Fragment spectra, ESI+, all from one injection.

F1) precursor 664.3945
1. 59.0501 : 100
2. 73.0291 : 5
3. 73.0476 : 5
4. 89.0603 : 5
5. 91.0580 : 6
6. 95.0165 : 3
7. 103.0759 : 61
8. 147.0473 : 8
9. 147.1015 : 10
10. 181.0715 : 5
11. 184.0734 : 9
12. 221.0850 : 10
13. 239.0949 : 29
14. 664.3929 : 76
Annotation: Small ions: 147.1015 C7H15O3+, 103.0759 C5H11O2+. No confident formula. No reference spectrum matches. Energy setting: 27.5.

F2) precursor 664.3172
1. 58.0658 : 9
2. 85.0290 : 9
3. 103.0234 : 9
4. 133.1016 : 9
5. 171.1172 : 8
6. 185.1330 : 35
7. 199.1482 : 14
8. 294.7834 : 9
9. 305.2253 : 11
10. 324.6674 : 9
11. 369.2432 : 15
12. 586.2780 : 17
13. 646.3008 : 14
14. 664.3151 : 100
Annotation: Small ions: 133.1016 C10H13+, 85.0290 C4H5O2+, 58.0658 C3H8N+. No confident formula. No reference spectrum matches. Energy setting: 27.5.

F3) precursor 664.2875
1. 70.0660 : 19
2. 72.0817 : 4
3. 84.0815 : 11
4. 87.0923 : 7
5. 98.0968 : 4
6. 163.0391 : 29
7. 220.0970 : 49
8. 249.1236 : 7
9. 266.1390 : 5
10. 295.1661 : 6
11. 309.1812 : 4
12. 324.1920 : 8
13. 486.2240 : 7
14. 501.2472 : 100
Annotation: Small ions: 87.0923 C4H11N2+, 84.0815 C5H10N+. No confident formula. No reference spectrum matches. Energy setting: 27.5.

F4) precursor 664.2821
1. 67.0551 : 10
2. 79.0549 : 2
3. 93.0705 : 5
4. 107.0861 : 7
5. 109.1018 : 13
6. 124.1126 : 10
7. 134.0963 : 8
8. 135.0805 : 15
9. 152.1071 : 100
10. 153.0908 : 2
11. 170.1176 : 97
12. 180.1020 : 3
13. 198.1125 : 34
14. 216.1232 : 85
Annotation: Ranked ion formulas (unconfirmed): C29H46NO16+ 0.86. Assuming C29H46NO16+: fragment formulas: 170.1176 C9H16NO2+, 152.1071 C9H14NO+. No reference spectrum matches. Energy setting: 27.5.

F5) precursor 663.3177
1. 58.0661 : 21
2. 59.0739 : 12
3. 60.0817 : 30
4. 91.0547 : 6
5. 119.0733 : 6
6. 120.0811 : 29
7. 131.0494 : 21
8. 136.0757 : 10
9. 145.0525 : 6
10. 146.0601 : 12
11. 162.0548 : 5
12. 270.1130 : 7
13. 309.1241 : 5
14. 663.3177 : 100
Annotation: Small ions: 136.0757 C8H10NO+, 120.0811 C8H10N+, 91.0547 C7H7+. Often a marker: 136.0757 (tyrosine immonium), 120.0811 (phenylalanine immonium), 91.0547 (benzyl or tropylium); isomers are possible. No confident formula. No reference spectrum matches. Energy setting: 27.5.

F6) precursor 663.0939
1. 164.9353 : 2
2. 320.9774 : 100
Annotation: Likely inorganic or metal-containing ion. Energy setting: 27.5.

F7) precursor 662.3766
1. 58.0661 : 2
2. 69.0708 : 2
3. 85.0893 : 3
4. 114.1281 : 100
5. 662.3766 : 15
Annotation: Small ions: 114.1281 C7H16N+. Ranked ion formulas (unconfirmed): C32H56NO13+ 0.09. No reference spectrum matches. Energy setting: 27.5.

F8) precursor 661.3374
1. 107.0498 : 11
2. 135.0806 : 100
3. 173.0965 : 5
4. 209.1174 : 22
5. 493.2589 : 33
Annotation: Fragments: 493.2589 C30H37O6+, 135.0806 C9H11O+. Tentatively CC(C)(c1ccc(OCC(O)CO)cc1)c1ccc(OCC(O)COc2ccc(C(C)(C)c3ccc(OCC(O)CO)cc3)cc2)cc1 (C39H48O9, [M+H]+). Likely class: Benzene and substituted derivatives. Energy setting: 27.5.
Chance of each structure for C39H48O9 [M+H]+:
- CC(C)(c1ccc(OCC(O)CO)cc1)c1ccc(OCC(O)COc2ccc(C(C)(C)c3ccc(OCC(O)CO)cc3)cc2)cc1, p=65%
- COC(O)COc1ccc(C(C)(C)c2ccc(OCC(O)COc3ccc(C(C)(C)c4ccc(OCC(O)OC)cc4)cc3)cc2)cc1, p=11%
- not listed, p=24%

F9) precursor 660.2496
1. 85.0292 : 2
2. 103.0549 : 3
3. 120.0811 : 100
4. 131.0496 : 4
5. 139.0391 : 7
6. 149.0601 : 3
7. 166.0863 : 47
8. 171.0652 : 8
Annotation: Ranked ion formulas (unconfirmed): C29H42NO16+ 0.88. If right, neutral C29H38O16, [M+NH4]+. Assuming C29H42NO16+: fragments: 171.0652 C8H11O4+, 166.0863 C9H12NO2+, 139.0391 C7H7O3+. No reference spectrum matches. Energy setting: 27.5.

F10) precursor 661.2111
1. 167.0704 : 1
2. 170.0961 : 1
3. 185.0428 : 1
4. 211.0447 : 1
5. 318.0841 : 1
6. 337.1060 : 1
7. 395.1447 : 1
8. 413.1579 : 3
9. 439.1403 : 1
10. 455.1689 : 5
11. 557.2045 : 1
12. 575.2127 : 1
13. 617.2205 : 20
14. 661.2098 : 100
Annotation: Neutral losses: CO2 to 617.2205. Main product ions: 617.2205 C29H38NaO13+, 455.1689 C23H28NaO8+, 413.1579 C21H26NaO7+. C30H38NaO15+; most likely C30H38O15 as [M+Na]+. No structure assigned. Energy setting: 27.5.

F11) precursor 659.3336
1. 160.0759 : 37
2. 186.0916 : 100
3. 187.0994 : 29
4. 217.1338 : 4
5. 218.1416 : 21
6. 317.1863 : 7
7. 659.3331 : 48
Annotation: Ranked ion formulas (unconfirmed): C38H47N2O8+ 0.22. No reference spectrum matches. Energy setting: 27.5.

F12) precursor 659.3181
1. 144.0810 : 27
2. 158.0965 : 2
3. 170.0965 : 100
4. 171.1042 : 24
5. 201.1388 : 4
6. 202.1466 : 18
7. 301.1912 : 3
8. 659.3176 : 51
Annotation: Small ions: 170.0965 C12H12N+, 144.0810 C10H10N+. Ranked ion formulas (unconfirmed): C34H47N2O11+ 0.25. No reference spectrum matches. Energy setting: 27.5.

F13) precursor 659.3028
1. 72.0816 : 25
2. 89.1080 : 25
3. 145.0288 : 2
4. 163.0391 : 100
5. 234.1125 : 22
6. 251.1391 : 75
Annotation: Small ions: 89.1080 C4H13N2+. Ranked ion formulas (unconfirmed): C30H47N2O14+ 0.14. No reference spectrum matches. Energy setting: 27.5.

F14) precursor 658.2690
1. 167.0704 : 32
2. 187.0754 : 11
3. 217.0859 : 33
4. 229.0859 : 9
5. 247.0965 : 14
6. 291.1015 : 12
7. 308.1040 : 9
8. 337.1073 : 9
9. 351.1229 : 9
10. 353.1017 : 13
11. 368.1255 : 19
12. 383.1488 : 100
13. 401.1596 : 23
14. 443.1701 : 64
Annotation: Ranked ion formulas (unconfirmed): C34H44NO10S+ 0.46. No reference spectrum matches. Energy setting: 27.5.

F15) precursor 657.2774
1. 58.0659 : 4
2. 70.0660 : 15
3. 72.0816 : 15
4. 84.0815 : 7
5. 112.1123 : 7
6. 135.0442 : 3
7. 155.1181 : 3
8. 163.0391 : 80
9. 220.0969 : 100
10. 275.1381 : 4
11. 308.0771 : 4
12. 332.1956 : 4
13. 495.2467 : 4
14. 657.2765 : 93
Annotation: Small ions: 112.1123 C7H14N+, 84.0815 C5H10N+. No confident formula. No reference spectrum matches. Energy setting: 27.5.

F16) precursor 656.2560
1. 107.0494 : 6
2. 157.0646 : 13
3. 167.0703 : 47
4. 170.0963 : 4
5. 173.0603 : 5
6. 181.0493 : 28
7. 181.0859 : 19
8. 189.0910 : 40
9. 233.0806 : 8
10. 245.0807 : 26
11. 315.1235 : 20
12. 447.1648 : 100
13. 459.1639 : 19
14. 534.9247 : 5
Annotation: Ranked ion formulas (unconfirmed): C30H42NO15+ 0.66. If right, neutral C30H38O15, [M+NH4]+. Assuming C30H42NO15+: assigned ions: 447.1648 C23H27O9+, 167.0703 C9H11O3+. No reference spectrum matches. Energy setting: 27.5.

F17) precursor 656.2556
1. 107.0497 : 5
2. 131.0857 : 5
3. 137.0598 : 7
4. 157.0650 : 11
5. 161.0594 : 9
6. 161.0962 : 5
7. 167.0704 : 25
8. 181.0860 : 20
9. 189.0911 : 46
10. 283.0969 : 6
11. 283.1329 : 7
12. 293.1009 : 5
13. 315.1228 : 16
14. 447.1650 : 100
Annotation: Assigned ions: 447.1650 C23H27O9+, 189.0911 C12H13O2+. Tentative composition C30H42NO15+. Energy setting: 27.5.

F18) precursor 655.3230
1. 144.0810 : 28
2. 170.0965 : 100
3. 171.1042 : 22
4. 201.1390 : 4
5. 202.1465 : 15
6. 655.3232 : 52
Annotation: Small ions: 170.0965 C12H12N+, 144.0810 C10H10N+. Ranked ion formulas (unconfirmed): C35H47N2O10+ 0.25. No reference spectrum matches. Energy setting: 27.5.

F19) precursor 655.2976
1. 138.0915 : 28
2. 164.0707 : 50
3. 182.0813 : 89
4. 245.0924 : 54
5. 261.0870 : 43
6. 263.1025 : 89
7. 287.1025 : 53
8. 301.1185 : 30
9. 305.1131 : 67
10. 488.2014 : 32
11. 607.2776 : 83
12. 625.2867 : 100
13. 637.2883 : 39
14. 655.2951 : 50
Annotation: Neutral losses: H2O to 637.2883, CH2O to 625.2867. Small ions: 138.0915 C8H12NO+. Ranked ion formulas (unconfirmed): C33H43N4O10+ 0.32. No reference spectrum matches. Energy setting: 27.5.

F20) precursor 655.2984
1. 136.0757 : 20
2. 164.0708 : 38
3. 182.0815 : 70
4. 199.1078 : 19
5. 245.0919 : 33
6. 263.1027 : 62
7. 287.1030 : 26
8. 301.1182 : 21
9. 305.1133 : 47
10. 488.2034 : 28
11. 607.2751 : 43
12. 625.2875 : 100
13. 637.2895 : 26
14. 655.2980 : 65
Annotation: Neutral losses: H2O to 637.2895, CH2O to 625.2875. Small ions: 136.0757 C8H10NO+. Often a marker: 136.0757 (tyrosine immonium); isomers are possible. No confident formula. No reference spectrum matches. Energy setting: 27.5.

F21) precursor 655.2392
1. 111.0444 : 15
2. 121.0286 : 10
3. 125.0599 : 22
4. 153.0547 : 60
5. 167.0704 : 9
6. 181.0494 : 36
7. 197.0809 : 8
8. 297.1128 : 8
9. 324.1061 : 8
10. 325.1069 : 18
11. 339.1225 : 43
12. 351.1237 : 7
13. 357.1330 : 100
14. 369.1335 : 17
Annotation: Peaks explained: 357.1330 C20H21O6+, 339.1225 C20H19O5+, 325.1069 C19H17O5+, 181.0494 C9H9O4+, 153.0547 C8H9O3+, 125.0599 C7H9O2+. Tentative composition C34H39O13+. Energy setting: 27.5.

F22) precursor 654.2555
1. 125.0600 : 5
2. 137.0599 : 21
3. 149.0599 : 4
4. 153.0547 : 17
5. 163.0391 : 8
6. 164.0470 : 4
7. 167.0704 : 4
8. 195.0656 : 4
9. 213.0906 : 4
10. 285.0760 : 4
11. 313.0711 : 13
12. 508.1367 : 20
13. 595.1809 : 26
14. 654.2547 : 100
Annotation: Small ions: 153.0547 C8H9O3+, 125.0600 C7H9O2+. Ranked ion formulas (unconfirmed): C34H40NO12+ 0.50. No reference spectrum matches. Energy setting: 27.5.

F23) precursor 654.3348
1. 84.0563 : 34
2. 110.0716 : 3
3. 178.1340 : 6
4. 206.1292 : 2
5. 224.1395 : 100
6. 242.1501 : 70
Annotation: No confident formula. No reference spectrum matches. Energy setting: 27.5.

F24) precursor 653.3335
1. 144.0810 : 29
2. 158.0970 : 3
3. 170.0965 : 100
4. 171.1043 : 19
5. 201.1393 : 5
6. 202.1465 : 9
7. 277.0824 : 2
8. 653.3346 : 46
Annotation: Small ions: 170.0965 C12H12N+, 144.0810 C10H10N+. No confident formula. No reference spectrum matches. Energy setting: 27.5.

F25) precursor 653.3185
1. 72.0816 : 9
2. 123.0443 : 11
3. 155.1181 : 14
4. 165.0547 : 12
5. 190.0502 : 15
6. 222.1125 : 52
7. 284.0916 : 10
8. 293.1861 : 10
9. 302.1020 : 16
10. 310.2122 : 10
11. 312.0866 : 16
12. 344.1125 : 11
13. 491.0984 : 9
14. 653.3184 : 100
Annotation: Small ions: 155.1181 C8H15N2O+, 123.0443 C7H7O2+. No confident formula. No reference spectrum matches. Energy setting: 27.5.

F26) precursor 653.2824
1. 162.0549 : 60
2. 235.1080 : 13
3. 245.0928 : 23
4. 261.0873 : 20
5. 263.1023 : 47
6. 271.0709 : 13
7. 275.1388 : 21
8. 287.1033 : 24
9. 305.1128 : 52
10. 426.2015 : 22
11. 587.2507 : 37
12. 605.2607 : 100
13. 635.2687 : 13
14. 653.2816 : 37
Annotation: Ranked ion formulas (unconfirmed): C33H41N4O10+ 0.15. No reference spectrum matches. Energy setting: 27.5.

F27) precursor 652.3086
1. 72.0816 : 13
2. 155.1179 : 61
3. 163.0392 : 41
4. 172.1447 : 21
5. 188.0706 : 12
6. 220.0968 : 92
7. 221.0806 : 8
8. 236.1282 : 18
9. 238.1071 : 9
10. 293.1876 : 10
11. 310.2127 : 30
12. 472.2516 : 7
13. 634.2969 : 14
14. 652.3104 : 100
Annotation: Small ions: 172.1447 C8H18N3O+, 155.1179 C8H15N2O+. Ranked ion formulas (unconfirmed): C31H46N3O12+ 0.29. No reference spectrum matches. Energy setting: 27.5.

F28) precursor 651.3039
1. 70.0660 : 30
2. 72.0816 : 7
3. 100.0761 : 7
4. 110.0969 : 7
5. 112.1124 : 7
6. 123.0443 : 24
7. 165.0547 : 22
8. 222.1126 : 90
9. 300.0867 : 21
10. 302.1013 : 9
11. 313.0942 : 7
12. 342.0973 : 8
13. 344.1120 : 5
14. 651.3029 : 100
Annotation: Small ions: 123.0443 C7H7O2+, 112.1124 C7H14N+, 110.0969 C7H12N+. No confident formula. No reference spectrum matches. Energy setting: 27.5.

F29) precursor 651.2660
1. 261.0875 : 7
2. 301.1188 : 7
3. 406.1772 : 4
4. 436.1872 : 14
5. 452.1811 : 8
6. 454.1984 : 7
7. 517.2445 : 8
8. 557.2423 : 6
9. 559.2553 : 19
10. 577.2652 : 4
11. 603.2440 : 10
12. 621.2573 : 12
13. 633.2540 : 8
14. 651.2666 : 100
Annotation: Neutral losses: CH2O to 621.2573, C2H2O3 to 577.2652. Ranked ion formulas (unconfirmed): C33H39N4O10+ 0.37. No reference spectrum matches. Energy setting: 27.5.

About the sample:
Study organism: Selaginella moellendorffii
Acquired on: Q Exactive
Project: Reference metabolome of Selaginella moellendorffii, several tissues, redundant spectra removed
